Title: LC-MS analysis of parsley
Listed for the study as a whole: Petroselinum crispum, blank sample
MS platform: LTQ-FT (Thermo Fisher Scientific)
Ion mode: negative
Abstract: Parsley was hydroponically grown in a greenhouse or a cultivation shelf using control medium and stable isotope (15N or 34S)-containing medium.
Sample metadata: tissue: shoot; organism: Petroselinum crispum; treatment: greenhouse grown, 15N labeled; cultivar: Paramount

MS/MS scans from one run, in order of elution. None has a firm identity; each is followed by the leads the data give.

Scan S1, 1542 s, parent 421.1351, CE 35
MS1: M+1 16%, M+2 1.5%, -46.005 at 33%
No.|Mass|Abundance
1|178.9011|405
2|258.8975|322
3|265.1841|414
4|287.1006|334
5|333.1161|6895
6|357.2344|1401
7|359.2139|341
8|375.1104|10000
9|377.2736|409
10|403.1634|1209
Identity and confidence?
Ion formula probably C17H25O12-. This scan alone may not settle the call. Much of the strong signal is not assigned to this ion.

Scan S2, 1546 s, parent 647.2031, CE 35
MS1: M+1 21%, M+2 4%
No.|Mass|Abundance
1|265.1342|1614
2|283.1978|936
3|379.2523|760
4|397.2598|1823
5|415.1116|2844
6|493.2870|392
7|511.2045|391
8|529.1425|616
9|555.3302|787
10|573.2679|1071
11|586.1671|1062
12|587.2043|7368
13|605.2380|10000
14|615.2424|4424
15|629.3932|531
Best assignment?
Ion formula probably C24H39O20-. This scan alone may not settle the call. Much of the strong signal is not assigned to this ion.

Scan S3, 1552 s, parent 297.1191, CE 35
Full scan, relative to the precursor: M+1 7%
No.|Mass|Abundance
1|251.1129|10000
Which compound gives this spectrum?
Neutral losses: CH2O2 to 251.1129. Ion formula probably C11H21O9-.

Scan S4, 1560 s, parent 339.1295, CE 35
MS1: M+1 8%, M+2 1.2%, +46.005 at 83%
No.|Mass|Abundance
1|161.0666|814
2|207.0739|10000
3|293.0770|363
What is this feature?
Ion formula probably C13H23O10-. This ion alone may not settle the call.

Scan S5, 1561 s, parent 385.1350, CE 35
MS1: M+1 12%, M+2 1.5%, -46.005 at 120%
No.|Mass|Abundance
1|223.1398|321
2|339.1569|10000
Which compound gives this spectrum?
Ion formula probably C14H25O12-. This scan alone may not settle the call. Much of the strong signal is not assigned to this ion.

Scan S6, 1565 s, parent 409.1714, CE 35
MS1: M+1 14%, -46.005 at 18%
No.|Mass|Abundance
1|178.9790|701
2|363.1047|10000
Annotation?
Composition C17H29O11-; not identified further. This scan alone may not settle the call. Much of the strong signal is not assigned to this ion.

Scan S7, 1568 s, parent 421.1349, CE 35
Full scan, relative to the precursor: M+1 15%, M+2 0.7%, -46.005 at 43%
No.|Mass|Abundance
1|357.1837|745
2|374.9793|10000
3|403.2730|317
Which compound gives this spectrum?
Composition C17H25O12-; not identified further. This scan alone may not settle the call. Much of the strong signal is not assigned to this ion.

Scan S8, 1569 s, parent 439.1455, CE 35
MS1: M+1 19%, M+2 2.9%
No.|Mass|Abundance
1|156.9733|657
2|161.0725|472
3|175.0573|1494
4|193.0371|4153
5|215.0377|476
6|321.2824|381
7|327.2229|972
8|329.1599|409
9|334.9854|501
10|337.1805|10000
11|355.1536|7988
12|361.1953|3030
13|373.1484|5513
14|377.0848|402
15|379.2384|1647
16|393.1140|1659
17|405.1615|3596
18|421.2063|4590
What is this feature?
Ion formula probably C17H27O13-. This scan alone may not settle the call. Much of the strong signal is not assigned to this ion.

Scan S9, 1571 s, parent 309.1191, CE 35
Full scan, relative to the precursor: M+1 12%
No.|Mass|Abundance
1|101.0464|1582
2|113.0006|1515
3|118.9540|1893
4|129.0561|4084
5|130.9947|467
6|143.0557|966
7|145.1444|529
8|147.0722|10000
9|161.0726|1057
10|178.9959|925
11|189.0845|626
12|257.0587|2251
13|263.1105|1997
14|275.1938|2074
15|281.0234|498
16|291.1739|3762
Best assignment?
Neutral losses: C6H12O6 to 129.0561. Ion formula probably C12H21O9-. This scan alone may not settle the call. Much of the strong signal is not assigned to this ion.

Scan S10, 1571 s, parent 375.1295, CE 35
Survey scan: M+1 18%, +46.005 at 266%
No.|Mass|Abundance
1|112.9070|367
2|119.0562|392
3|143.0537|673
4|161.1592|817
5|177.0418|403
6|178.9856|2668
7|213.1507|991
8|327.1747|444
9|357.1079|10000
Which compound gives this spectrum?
Composition C16H23O10-; not identified further. This ion alone may not settle the call. Much of the strong signal is not assigned to this ion.

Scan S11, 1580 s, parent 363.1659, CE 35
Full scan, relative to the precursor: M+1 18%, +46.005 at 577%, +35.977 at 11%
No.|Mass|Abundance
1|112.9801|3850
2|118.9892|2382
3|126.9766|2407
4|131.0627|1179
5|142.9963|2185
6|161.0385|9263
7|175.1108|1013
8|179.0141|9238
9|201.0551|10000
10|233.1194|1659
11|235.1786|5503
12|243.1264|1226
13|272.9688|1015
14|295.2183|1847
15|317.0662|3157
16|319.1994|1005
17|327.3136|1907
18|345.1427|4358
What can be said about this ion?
Ion formula probably C16H27O9-. This ion alone may not settle the call. Much of the strong signal is not assigned to this ion.

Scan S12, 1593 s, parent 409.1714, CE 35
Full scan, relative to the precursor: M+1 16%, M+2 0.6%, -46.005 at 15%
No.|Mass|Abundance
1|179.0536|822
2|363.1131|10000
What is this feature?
Ion formula probably C17H29O11-. Much of the strong signal is not assigned to this ion.

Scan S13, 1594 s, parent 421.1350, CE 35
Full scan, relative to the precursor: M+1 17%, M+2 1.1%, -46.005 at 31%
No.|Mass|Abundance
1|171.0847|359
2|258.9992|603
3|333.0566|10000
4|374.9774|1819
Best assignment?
Ion formula probably C17H25O12-. This ion alone may not settle the call. Much of the strong signal is not assigned to this ion.

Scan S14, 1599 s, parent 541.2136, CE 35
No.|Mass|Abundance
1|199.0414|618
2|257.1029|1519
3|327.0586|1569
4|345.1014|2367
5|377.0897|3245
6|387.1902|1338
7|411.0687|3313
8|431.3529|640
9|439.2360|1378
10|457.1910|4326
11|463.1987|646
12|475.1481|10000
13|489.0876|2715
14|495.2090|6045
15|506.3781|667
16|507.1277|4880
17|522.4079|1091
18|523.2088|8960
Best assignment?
Neutral losses: CH2O2 to 495.2090. Ion formula probably C22H37O15-. This scan alone may not settle the call. The spectrum may be mixed.

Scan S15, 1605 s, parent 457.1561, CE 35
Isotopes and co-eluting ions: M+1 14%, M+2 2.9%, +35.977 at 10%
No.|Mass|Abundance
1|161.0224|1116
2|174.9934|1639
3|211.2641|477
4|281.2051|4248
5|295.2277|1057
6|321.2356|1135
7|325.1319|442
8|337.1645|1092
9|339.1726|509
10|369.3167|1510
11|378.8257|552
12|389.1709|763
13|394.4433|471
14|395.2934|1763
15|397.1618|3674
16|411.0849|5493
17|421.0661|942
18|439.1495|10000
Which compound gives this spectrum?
Ion formula probably C17H29O14-. This scan alone may not settle the call. Much of the strong signal is not assigned to this ion.

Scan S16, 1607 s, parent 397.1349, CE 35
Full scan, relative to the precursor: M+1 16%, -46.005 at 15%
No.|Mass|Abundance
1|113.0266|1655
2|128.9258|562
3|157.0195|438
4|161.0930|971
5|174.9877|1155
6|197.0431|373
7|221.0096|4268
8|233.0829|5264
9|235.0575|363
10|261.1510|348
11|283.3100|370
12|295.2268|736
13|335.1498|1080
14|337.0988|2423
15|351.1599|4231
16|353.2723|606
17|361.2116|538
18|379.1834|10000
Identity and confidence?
Peaks explained: 233.0829 C13H13O4-, 174.9877 C5H3O7-. Ion formula probably C15H25O12-. Much of the strong signal is not assigned to this ion.

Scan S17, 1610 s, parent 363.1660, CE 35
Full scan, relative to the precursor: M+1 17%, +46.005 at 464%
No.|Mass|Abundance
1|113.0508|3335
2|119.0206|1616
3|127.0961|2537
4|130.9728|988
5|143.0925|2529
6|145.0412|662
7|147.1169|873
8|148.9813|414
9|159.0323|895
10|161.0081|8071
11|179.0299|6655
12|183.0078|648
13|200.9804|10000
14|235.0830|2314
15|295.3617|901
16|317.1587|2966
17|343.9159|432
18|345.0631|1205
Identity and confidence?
Ion formula probably C16H27O9-. This ion alone may not settle the call. Much of the strong signal is not assigned to this ion.

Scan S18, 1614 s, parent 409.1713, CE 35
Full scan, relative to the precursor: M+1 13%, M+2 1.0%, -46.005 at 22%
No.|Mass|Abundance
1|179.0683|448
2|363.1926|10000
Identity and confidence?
Composition C17H29O11-; not identified further. This scan alone may not settle the call. Much of the strong signal is not assigned to this ion.

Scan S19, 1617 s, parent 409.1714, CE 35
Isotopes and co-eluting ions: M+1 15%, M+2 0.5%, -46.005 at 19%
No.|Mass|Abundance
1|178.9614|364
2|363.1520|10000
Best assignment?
Ion formula probably C17H29O11-. This scan alone may not settle the call. Much of the strong signal is not assigned to this ion.

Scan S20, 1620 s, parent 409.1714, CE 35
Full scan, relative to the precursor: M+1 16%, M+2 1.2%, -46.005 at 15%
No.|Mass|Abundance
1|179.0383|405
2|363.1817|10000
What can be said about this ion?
Composition C17H29O11-; not identified further. This scan alone may not settle the call. Much of the strong signal is not assigned to this ion.

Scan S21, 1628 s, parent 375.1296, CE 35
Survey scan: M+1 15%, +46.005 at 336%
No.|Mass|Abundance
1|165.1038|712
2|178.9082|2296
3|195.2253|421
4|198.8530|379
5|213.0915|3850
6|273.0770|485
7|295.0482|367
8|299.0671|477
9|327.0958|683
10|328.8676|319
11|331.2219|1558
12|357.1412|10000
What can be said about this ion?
Ion formula probably C16H23O10-. Much of the strong signal is not assigned to this ion.

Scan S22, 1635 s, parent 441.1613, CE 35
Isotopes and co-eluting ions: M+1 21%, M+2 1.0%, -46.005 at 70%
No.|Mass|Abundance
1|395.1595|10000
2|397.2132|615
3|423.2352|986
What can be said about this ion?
Ion formula probably C17H29O13-. This scan alone may not settle the call.

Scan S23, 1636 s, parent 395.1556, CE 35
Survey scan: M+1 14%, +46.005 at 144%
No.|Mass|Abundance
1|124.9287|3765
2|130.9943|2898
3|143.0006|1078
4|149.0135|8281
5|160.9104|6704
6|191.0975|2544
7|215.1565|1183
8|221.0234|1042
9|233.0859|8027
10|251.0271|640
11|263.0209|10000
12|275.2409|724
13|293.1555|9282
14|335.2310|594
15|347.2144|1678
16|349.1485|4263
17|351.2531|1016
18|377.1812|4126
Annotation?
Ion formula probably C16H27O11-. This ion alone may not settle the call. Much of the strong signal is not assigned to this ion.

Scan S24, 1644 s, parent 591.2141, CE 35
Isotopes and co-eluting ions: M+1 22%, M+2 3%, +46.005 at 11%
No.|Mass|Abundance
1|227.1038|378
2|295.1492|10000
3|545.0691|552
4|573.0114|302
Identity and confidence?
Candidate ion formulas, none certain: C35H31N2O7- 0.17.

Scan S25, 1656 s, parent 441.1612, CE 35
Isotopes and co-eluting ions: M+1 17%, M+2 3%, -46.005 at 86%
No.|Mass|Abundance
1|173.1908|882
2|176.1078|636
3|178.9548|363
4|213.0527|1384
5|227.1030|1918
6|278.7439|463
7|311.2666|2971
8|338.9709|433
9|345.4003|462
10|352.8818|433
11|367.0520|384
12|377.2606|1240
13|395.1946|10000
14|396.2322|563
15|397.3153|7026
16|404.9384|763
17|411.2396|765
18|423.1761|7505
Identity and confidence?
Ion formula probably C17H29O13-. This scan alone may not settle the call. Much of the strong signal is not assigned to this ion.
